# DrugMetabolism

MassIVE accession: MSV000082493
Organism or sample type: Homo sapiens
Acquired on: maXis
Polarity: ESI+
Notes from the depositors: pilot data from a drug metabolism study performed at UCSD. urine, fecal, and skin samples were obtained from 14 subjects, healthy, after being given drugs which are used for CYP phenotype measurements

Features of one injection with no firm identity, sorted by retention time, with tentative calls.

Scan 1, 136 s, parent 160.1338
abundant (over 33%): 114.129 [C7H16N+ (CH2O2 lost)], 160.132 [precursor]. less abundant (8 to 33%): 113.966. low abundance (up to 8%): 90.977, 137.968, 144.079.
Tentative composition C8H18NO2+. Class: Carboxylic acids and derivatives.

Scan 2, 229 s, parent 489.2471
abundant (over 33%): 313.215 [C21H29O2+]. less abundant (8 to 33%): 133.098, 135.117 [C10H15+], 159.114, 173.116 [C9H17O3+], 220.945, 271.169 [C18H23O2+], 294.294, 312.947, 314.228, 314.863, 371.160 [C25H23O3+], 433.225 [C24H33O7+ (C3H4O lost)]. low abundance (up to 8%): 193.121 [C12H17O2+], 227.104 [C15H15O2+], 248.871, 295.076, 303.182 [C15H27O6+], 311.145 [C16H23O6+], 315.161, 326.215, 337.216 [C23H29O2+], 359.964, 375.907, 397.016, 420.946, 441.124, 453.211.
Tentative composition C27H37O8+.

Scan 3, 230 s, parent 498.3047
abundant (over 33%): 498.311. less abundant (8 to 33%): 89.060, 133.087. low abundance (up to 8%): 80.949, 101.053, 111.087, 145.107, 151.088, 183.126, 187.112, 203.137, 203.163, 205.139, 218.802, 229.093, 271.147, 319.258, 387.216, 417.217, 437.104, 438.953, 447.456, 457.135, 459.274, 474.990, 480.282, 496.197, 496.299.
Low-mass fragments fit 89.060 C4H9O2+.

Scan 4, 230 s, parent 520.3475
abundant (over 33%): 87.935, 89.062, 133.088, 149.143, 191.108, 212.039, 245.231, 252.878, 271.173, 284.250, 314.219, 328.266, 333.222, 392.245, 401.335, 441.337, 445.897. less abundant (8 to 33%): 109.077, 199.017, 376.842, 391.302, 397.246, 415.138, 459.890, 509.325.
Losses from the precursor: C5H7NO3 to 391.302. Low-mass fragments fit 109.077 C6H9N2+.

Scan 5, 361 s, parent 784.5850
abundant (over 33%): 184.074. less abundant (8 to 33%): 80.949, 146.979, 157.118, 280.795, 283.836, 319.219, 353.046, 357.277 [C24H37O2+], 378.818, 388.194, 393.833, 500.173, 597.207, 618.487, 619.191, 619.486, 620.513, 621.502, 657.391, 781.242, 782.572, 784.585 [precursor]. low abundance (up to 8%): 341.097, 361.775, 407.194, 647.559 [C41H75O5+], 664.708.
Likely formula C44H82NO8P ([M+H]+, ion C44H83NO8P+). Class: Glycerophospholipids.
